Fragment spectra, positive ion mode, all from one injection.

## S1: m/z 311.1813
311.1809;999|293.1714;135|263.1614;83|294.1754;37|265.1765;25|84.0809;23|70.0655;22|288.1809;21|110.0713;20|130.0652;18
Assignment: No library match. Ranked ion formulas (unconfirmed): C12H27N2O7+ (68% of fragment height). Neutral losses: H2O to 293.1714, CH2O2 to 265.1765. Low-mass fragments fit 84.0809 C5H10N+, 70.0655 C4H8N+. Often a marker: 84.0809 (lysine or pipecolate immonium), 70.0655 (proline immonium); isomers are possible. RT = 2.1 min

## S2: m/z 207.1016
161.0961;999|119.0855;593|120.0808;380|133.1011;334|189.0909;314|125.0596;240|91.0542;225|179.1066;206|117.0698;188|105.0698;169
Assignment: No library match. No formula scored well. Neutral losses: H2O to 189.0909, CO to 179.1066, CH2O2 to 161.0961. Low-mass fragments fit 119.0855 C9H11+, 117.0698 C9H9+, 105.0698 C8H9+, 91.0542 C7H7+. Often a marker: 91.0542 (benzyl or tropylium); isomers are possible. RT = 2.3 min

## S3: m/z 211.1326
147.1167;999 [C11H15+ loss of CH2O2 + H2O]|133.1011;767|193.1222;440 [C12H17O2+ loss of H2O]|107.0854;326 [C8H11+]|124.0756;243|165.1274;167 [C11H17O+ loss of CH2O2]|175.1118;160 [C12H15O+ loss of 2 H2O]|148.1203;133|105.0699;127 [C8H9+]|122.1046;106
Assignment: Tentatively the lipid FA 12:3;O (C12H18O3, [M+H]+). RT = 2.2 min

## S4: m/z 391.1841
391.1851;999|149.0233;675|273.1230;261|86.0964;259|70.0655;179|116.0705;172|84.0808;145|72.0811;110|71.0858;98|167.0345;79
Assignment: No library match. No formula scored well. Low-mass fragments fit 116.0705 C5H10NO2+, 86.0964 C5H12N+, 84.0808 C5H10N+, 72.0811 C4H10N+, 71.0858 C5H11+, 70.0655 C4H8N+. Often a marker: 86.0964 (leucine or isoleucine immonium), 84.0808 (lysine or pipecolate immonium), 70.0655 (proline immonium); isomers are possible. RT = 2.2 min

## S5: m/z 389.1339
224.0554;999 [C10H10NO5+]|164.0342;444 [C8H6NO3+]|86.0965;398 [C5H12N+]|173.1285;256|189.1234;155|201.1232;113|225.0587;109|84.0809;100 [C5H10N+]|178.0497;81 [C9H8NO3+]|164.0705;78 [C9H10NO2+]
Assignment: C19H21N2O7+; most likely C19H20N2O7 as [M+H]+. No structure assigned. This scan alone may not settle the call. RT = 2.1 min

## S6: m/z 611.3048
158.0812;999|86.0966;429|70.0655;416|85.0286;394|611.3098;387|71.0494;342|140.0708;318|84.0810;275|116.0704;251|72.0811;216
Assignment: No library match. No formula scored well. Low-mass fragments fit 140.0708 C7H10NO2+, 116.0704 C5H10NO2+, 86.0966 C5H12N+, 85.0286 C4H5O2+, 84.0810 C5H10N+, 72.0811 C4H10N+, 71.0494 C4H7O+, 70.0655 C4H8N+. Often a marker: 84.0810 (lysine or pipecolate immonium), 70.0655 (proline immonium); isomers are possible. RT = 2.2 min

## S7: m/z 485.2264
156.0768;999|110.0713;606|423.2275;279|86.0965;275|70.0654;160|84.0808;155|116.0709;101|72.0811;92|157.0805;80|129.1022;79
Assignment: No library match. No formula scored well. Low-mass fragments fit 116.0709 C5H10NO2+, 86.0965 C5H12N+, 84.0808 C5H10N+, 72.0811 C4H10N+, 70.0654 C4H8N+. Often a marker: 86.0965 (leucine or isoleucine immonium), 84.0808 (lysine or pipecolate immonium), 70.0654 (proline immonium); isomers are possible. RT = 2.2 min

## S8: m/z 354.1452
150.0549;999 [C8H8NO2+]|152.0706;909 [C8H10NO2+]|281.1278;620 [C17H17N2O2+ loss of C2H3NO2]|225.0870;562 [C10H13N2O4+]|130.0651;555 [C9H8N+]|84.0809;536 [C5H10N+]|354.1461;360 [C19H20N3O4+ precursor]|163.0865;359 [C9H11N2O+]|82.0653;345 [C5H8N+]|275.1173;313 [C18H15N2O+ loss of CH5NO3]
Assignment: [M+H]+ of C19H19N3O4; best candidate, uncertain: Cc1ncc(CO)c(C2NC(C(=O)O)Cc3c2[nH]c2ccccc32)c1O. RT = 2.1 min.
Ranked candidates for C19H19N3O4 [M+H]+: Cc1ncc(CO)c(C2NC(C(=O)O)Cc3c2[nH]c2ccccc32)c1O: 0.53; something else: 0.47

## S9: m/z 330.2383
72.0810;999 [C4H10N+]|171.1491;736 [C9H19N2O+]|199.1438;319 [C10H19N2O2+]|84.0809;303 [C5H10N+]|268.0962;198|86.0965;152 [C5H12N+]|172.1525;71|130.0861;68 [C6H12NO2+]|231.1702;67 [C11H23N2O3+ loss of C5H9NO]|70.0654;65 [C4H8N+]
Assignment: C16H32N3O4+; most likely C16H31N3O4 as [M+H]+. No structure assigned. RT = 2.1 min.
Ranked candidates for C16H31N3O4 [M+H]+: Val-Val-Leu, CC(C)CC(NC(=O)C(NC(=O)C(N)C(C)C)C(C)C)C(=O)O: 0.29; Val-Val-Ile, CCC(C)C(NC(=O)C(NC(=O)C(N)C(C)C)C(C)C)C(=O)O: 0.18; something else: 0.53

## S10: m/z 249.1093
249.1092;999 [C12H18NaO4+ precursor]|135.1167;596 [C10H15+]|195.1378;171|213.1480;100|136.1201;94|177.1273;79|188.0699;73|230.1285;70|133.1011;70|149.1324;70
Assignment: C12H18NaO4+; most likely C12H18O4 as [M+Na]+. No structure assigned. RT = 2.3 min

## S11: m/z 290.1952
219.1134;999|86.0966;531 [C5H12N+]|290.1913;464|84.0808;451 [C5H10N+]|271.0911;402|60.0447;340 [C2H6NO+]|121.1012;257|81.0701;243 [C6H9+]|230.1744;242 [C12H24NO3+ loss of C2H4O2]|69.0702;240 [C5H9+]
Assignment: Ion formula probably C14H28NO5+. This ion alone may not settle the call. RT = 2.2 min

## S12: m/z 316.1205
234.1488;999 [C14H20NO2+ loss of H2O3S]|235.1520;174|72.0811;154 [C4H10N+]|86.0965;117 [C5H12N+]|176.1068;90 [C11H14NO+]|216.1382;86 [C14H18NO+ loss of H4O4S]|123.0440;81 [C7H7O2+]|192.1378;72 [C12H18NO+]|148.0758;70 [C9H10NO+]|84.0809;65 [C5H10N+]
Assignment: Ion formula probably C14H22NO5S+. RT = 2.1 min

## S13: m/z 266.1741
266.1744;999 [C15H24NO3+ precursor]|204.1381;69 [C13H18NO+ loss of C2H6O2]|84.0809;69 [C5H10N+]|122.0712;67|130.0498;64 [C5H8NO3+]|84.0445;32 [C4H6NO+]|86.0966;32 [C5H12N+]|100.0756;32 [C5H10NO+]|91.0544;28 [C7H7+]|70.0654;26 [C4H8N+]
Assignment: Ion formula probably C15H24NO3+. RT = 2.1 min

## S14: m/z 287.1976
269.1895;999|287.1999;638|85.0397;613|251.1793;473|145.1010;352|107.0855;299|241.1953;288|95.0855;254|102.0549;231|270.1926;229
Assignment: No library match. No formula scored well. Low-mass fragments fit 107.0855 C8H11+, 102.0549 C4H8NO2+, 95.0855 C7H11+, 85.0397 C3H5N2O+. RT = 2.1 min

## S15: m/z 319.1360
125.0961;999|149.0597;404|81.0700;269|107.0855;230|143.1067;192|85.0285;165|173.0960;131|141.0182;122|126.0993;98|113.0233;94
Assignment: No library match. No formula scored well. Low-mass fragments fit 113.0233 C5H5O3+, 107.0855 C8H11+, 85.0285 C4H5O2+, 81.0700 C6H9+. RT = 2.1 min

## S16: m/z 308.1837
308.1852;999 [C17H26NO4+ precursor]|182.1174;274 [C10H16NO2+]|208.1330;236 [C12H18NO2+]|84.0809;164 [C5H10N+]|190.1226;155 [C12H16NO+]|101.0598;150 [C5H9O2+]|86.0965;94 [C5H12N+]|136.0617;84|122.0963;82 [C8H12N+]|55.0547;81 [C4H7+]
Assignment: Ion formula probably C17H26NO4+. This scan alone may not settle the call. RT = 2.1 min

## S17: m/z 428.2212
120.0807;999 [C8H10N+]|72.0810;581 [C4H10N+]|219.1493;510 [C13H19N2O+]|70.0654;250 [C4H8N+]|86.0965;172 [C5H12N+]|247.1441;164 [C14H19N2O2+]|116.0706;161 [C5H10NO2+]|84.0809;98 [C5H10N+]|182.0813;95 [C9H12NO3+]|121.0841;92
Assignment: [M+H]+ of C23H29N3O5; a weak lead is Val-Phe-Tyr, CC(C)C(N)C(=O)NC(Cc1ccccc1)C(=O)NC(Cc1ccc(O)cc1)C(=O)O or something close to it. RT = 2.2 min.
Ranked candidates for C23H29N3O5 [M+H]+: Val-Phe-Tyr, CC(C)C(N)C(=O)NC(Cc1ccccc1)C(=O)NC(Cc1ccc(O)cc1)C(=O)O: 0.63; Phe-Val-Tyr, CC(C)C(NC(=O)C(N)Cc1ccccc1)C(=O)NC(Cc1ccc(O)cc1)C(=O)O: 0.09; something else: 0.28

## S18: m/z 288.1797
128.0705;999 [C6H10NO2+]|174.0761;734 [C7H12NO4+]|156.0654;699 [C7H10NO3+]|251.1638;659|226.1437;352 [C12H20NO3+ loss of C2H6O2]|109.1012;322 [C8H13+]|81.0701;280 [C6H9+]|133.1010;280|95.0854;247 [C7H11+]|84.0809;240 [C5H10N+]
Assignment: Ion formula probably C14H26NO5+. RT = 2.3 min

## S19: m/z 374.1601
107.0491;999 [C7H7O+]|118.0862;897 [C5H12NO2+]|374.1599;744 [C20H24NO6+ precursor]|86.0965;305 [C5H12N+]|101.0597;261 [C5H9O2+]|84.0809;249 [C5H10N+]|267.1092;245 [C13H17NO5+•]|250.1074;223 [C13H16NO4+]|140.1066;203 [C8H14NO+]|236.1278;186 [C13H18NO3+]
Assignment: Ion formula probably C20H24NO6+. RT = 2.2 min.
Ranked candidates for C20H23NO6 [M+H]+: O=C(O)CCCCNC(Cc1ccc(O)cc1)C(=O)c1ccc(O)cc1O (in silico): 0.12; something else: 0.88

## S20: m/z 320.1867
125.0961;999 [C8H13O+]|320.1861;782 [C18H26NO4+ precursor]|81.0700;286 [C6H9+]|107.0855;260 [C8H11+]|143.1067;204 [C8H15O2+]|220.1331;179 [C13H18NO2+]|85.0285;178 [C4H5O2+]|116.0705;142 [C5H10NO2+]|126.0993;131|141.0182;124 [C6H5O4+]
Assignment: Ion formula probably C18H26NO4+. RT = 2.1 min

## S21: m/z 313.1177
126.0549;999 [C6H8NO2+]|313.1179;791 [C17H17N2O4+ precursor]|188.0705;376 [C11H10NO2+]|184.0604;325 [C8H10NO4+]|146.0600;242 [C9H8NO+]|138.0549;107 [C7H8NO2+]|130.0651;78 [C9H8N+]|127.0585;72|136.0392;65 [C7H6NO2+]|170.0598;65 [C11H8NO+]
Assignment: [M+H]+ of C17H16N2O4; best candidate, uncertain: Calipyridone C, Cc1cc(O)cc(=O)n1C(Cc1c[nH]c2ccccc12)C(=O)O. RT = 2.2 min.
Ranked candidates for C17H16N2O4 [M+H]+: Calipyridone C, Cc1cc(O)cc(=O)n1C(Cc1c[nH]c2ccccc12)C(=O)O: 0.51; 2-(2,6-dihydroxyanilino)-3-(1H-indol-3-yl)propanoic acid, O=C(O)C(Cc1c[nH]c2ccccc12)Nc1c(O)cccc1O: 0.03; something else: 0.46

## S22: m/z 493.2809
493.2812;999 [C28H37N4O4+ precursor]|155.1180;356 [C8H15N2O+]|265.0854;346 [C17H13O3+]|251.0702;219 [C16H11O3+]|98.0965;208 [C6H12N+]|84.0809;200 [C5H10N+]|70.0654;187 [C4H8N+]|112.1121;179 [C7H14N+]|86.0966;147 [C5H12N+]|229.2020;137 [C11H25N4O+]
Assignment: [M+H]+ of C28H36N4O4; a weak lead is O=C1C2c3cc(ccc3OC2c2ccc(O)cc2)C2CC(O)=NCCCN1CCCCNCCCN2 or something close to it. RT = 2.1 min.
Ranked candidates for C28H36N4O4 [M+H]+: O=C1C2c3cc(ccc3OC2c2ccc(O)cc2)C2CC(O)=NCCCN1CCCCNCCCN2: 0.35; O=C1CC2NCCCNCCCCN(CCCN1)C(=O)C=Cc1ccc(O)c(c1)Oc1ccc2cc1: 0.12; O=C1CC2NCCCNCCCCN(CCCN1)C(=O)C1c3c(cccc32)OC1c1ccc(O)cc1: 0.11; O=C1CC2NCCCCNCCCN(CCCN1)C(=O)C1c3cc2ccc3OC1c1ccc(O)cc1: 0.06; something else: 0.36

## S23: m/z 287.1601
85.0397;999 [C3H5N2O+]|287.1597;622 [C13H23N2O5+ precursor]|269.1898;334|84.0808;141 [C5H10N+]|251.1794;141|251.1398;133 [C13H19N2O3+ loss of 2 H2O]|269.1497;131 [C13H21N2O4+ loss of H2O]|145.1010;123 [C11H13+]|107.0854;122 [C8H11+]|229.0969;117
Assignment: Ion formula probably C13H23N2O5+. RT = 2.1 min

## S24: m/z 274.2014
274.2011;999 [C14H28NO4+ precursor]|256.1906;489 [C14H26NO3+ loss of H2O]|112.0756;265 [C6H10NO+]|146.0923;260|84.0809;219 [C5H10N+]|140.0703;209 [C7H10NO2+]|86.0965;190 [C5H12N+]|130.0863;180 [C6H12NO2+]|70.0655;177 [C4H8N+]|256.0998;164
Assignment: Ion formula probably C14H28NO4+. RT = 2.1 min

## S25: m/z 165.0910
119.0855;999 [C9H11+ loss of CH2O2]|137.0960;285 [C9H13O+ loss of CO]|91.0542;252 [C7H7+ loss of C3H6O2]|120.0443;179|120.0888;104|148.0392;103|120.0806;72|124.0868;71|165.0909;62 [C10H13O2+ precursor]|147.0803;53 [C10H11O+ loss of H2O]
Assignment: C10H13O2+; most likely C10H12O2 as [M+H]+. No structure assigned. RT = 2.3 min

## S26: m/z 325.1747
325.1759;999 [C16H25N2O5+ precursor]|101.0597;208 [C5H9O2+]|208.0605;123 [C10H10NO4+]|181.0970;122 [C9H13N2O2+]|162.0913;115 [C10H12NO+]|84.0809;113 [C5H10N+]|208.0963;109 [C11H14NO3+]|130.0862;72 [C6H12NO2+]|70.0654;70 [C4H8N+]|86.0965;66 [C5H12N+]
Assignment: Ion formula probably C16H25N2O5+. This spectrum alone may not be enough to confirm it. RT = 2.1 min

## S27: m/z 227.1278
121.1011;999|163.1117;220 [C11H15O+ loss of CH2O2 + H2O]|191.1064;197 [C12H15O2+ loss of 2 H2O]|181.1222;139 [C11H17O2+ loss of CH2O2]|122.1043;104|227.1278;90 [C12H19O4+ precursor]|119.0855;55 [C9H11+]|209.1171;51 [C12H17O3+ loss of H2O]|135.1167;47 [C10H15+ loss of C2H4O4]|149.0961;46 [C10H13O+ loss of C2H6O3]
Assignment: C12H19O4+; most likely C12H18O4 as [M+H]+. No structure assigned. RT = 2.2 min.
Ranked candidates for C12H18O4 [M+H]+: 12-hydroxyjasmonic acid, O=C(O)CC1CCC(=O)C1CC=CCCO: 0.14; 5-[4-(5-oxooxolan-2-yl)butyl]oxolan-2-one, O=C1CCC(CCCCC2CCC(=O)O2)O1: 0.14; something else: 0.72

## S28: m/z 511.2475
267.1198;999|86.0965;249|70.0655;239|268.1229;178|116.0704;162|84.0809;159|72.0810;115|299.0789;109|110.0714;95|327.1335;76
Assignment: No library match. No formula scored well. Low-mass fragments fit 116.0704 C5H10NO2+, 86.0965 C5H12N+, 84.0809 C5H10N+, 72.0810 C4H10N+, 70.0655 C4H8N+. Often a marker: 86.0965 (leucine or isoleucine immonium), 84.0809 (lysine or pipecolate immonium), 70.0655 (proline immonium); isomers are possible. RT = 2.2 min

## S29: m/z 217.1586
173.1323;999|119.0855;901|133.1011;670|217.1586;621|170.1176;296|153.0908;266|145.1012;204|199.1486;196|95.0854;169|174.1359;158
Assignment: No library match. No formula scored well. Neutral losses: H2O to 199.1486. Low-mass fragments fit 173.1323 C13H17+, 145.1012 C11H13+, 119.0855 C9H11+, 95.0854 C7H11+. RT = 2.2 min

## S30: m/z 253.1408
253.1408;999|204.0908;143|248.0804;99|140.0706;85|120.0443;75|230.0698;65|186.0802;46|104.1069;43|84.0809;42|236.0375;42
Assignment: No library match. No formula scored well. Low-mass fragments fit 104.1069 C5H14NO+, 84.0809 C5H10N+. Often a marker: 104.1069 (choline), 84.0809 (lysine or pipecolate immonium); isomers are possible. RT = 2.2 min

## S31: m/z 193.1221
146.0600;999|133.1011;905|147.1167;412 [C11H15+ loss of CH2O2]|193.1221;192 [C12H17O2+ precursor]|147.0634;155|107.0855;130 [C8H11+ loss of C4H6O2]|135.0439;108 [C8H7O2+ loss of C4H10]|175.1117;108 [C12H15O+ loss of H2O]|134.1044;102|105.0698;93 [C8H9+ loss of C4H8O2]
Assignment: The ion is C12H17O2+. RT = 2.2 min

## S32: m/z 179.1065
119.0855;999 [C9H11+ loss of C2H4O2]|133.1011;276|91.0542;205 [C7H7+ loss of C4H8O2]|179.1066;165 [C11H15O2+ precursor]|161.0961;119 [C11H13O+ loss of H2O]|137.0960;116 [C9H13O+ loss of C2H2O]|120.0887;108|119.0491;60 [C8H7O+ loss of C3H8O]|117.0698;55 [C9H9+ loss of C2H6O2]|105.0698;43 [C8H9+ loss of C3H6O2]
Assignment: C11H15O2+; most likely C11H14O2 as [M+H]+. No structure assigned. RT = 2.3 min

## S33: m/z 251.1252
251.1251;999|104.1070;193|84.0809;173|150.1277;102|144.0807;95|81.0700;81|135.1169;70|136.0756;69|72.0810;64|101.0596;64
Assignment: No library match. No formula scored well. Low-mass fragments fit 144.0807 C10H10N+, 135.1169 C10H15+, 104.1070 C5H14NO+, 84.0809 C5H10N+, 81.0700 C6H9+, 72.0810 C4H10N+. Often a marker: 104.1070 (choline), 84.0809 (lysine or pipecolate immonium); isomers are possible. RT = 2.2 min

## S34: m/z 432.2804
89.0597;999 [C4H9O2+ (piece *CCOCCO)]|133.0858;671|177.1121;180 [C8H17O4+ (piece *CCOCCOCCOCCO)]|415.2533;133 [C18H39O10+ loss of NH3]|86.0965;62|87.0440;53 [C4H7O2+]|70.0654;51|84.0809;46|134.0891;43|90.0629;38
Assignment: Likely Nonaethylene glycol, OCCOCCOCCOCCOCCOCCOCCOCCOCCO (C18H38O10, [M+NH4]+). Likely class: Organooxygen compounds. RT = 2.1 min.
Ranked candidates for C18H38O10 [M+NH4]+: Nonaethylene glycol, OCCOCCOCCOCCOCCOCCOCCOCCOCCO: 0.86; something else: 0.14

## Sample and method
Source: Mus musculus
Mass spectrometer: Q Exactive
Preparation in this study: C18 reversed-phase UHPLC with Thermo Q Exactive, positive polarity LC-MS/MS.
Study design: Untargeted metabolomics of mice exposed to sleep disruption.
Treatment: sleep disruption (group not specified)
Strain: C57BL/6N
Method: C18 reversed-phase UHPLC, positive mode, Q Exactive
Dataset: ONR MouseStudy
Tags: Sleep disruption
Accession: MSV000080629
